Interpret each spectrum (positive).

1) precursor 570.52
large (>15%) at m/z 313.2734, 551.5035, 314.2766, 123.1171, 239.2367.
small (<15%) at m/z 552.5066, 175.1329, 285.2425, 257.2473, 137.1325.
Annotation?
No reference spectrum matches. No formula scored well. Fragments with one fitting formula: 137.1325 C10H17+, 123.1171 C9H15+. Retention time: 3789 s.

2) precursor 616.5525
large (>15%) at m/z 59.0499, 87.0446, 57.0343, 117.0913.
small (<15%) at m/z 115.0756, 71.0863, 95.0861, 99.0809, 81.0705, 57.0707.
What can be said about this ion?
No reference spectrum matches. No formula scored well. Fragments with one fitting formula: 117.0913 C6H13O2+, 115.0756 C6H11O2+, 99.0809 C6H11O+, 95.0861 C7H11+, 87.0446 C4H7O2+, 81.0705 C6H9+, 71.0863 C5H11+, 59.0499 C3H7O+, 57.0707 C4H9+, 57.0343 C3H5O+. Retention time: 3792 s.

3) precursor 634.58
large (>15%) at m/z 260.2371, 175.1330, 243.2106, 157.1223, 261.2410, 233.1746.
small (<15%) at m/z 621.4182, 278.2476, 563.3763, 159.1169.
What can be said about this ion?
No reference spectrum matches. No formula scored well. Fragments with one fitting formula: 159.1169 C12H15+. Retention time: 3794 s.

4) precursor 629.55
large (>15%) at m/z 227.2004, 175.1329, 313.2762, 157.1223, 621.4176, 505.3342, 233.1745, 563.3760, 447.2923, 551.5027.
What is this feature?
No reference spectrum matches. No formula scored well. Retention time: 3796 s.

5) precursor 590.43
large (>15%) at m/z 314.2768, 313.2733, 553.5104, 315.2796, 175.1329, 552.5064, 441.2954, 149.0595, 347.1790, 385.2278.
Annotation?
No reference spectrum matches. No formula scored well. Retention time: 3796 s.

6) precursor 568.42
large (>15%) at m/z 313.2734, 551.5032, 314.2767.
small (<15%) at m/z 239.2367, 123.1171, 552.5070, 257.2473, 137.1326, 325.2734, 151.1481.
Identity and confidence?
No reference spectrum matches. No formula scored well. Fragments with one fitting formula: 137.1326 C10H17+, 123.1171 C9H15+. Retention time: 3796 s.

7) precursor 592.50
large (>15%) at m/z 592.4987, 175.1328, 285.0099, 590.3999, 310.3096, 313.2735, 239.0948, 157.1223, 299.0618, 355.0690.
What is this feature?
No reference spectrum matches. No formula scored well. Retention time: 3798 s.

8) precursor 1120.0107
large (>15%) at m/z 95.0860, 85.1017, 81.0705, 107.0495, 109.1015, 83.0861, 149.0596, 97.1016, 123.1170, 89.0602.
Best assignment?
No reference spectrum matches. No formula scored well. Fragments with one fitting formula: 123.1170 C9H15+, 109.1015 C8H13+, 107.0495 C7H7O+, 97.1016 C7H13+, 95.0860 C7H11+, 89.0602 C4H9O2+, 85.1017 C6H13+, 83.0861 C6H11+, 81.0705 C6H9+. Possible markers: 89.0602 (polyethylene glycol unit). Retention time: 3798 s.

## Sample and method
Source: Theonella swinhoei
MS platform: Q Exactive
Preparation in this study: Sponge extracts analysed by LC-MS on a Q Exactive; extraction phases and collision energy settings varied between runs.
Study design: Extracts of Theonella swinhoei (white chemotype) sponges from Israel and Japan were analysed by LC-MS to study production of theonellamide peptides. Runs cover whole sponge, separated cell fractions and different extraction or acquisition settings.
Study: Theonella swinhoei (white chemotype)
Accession: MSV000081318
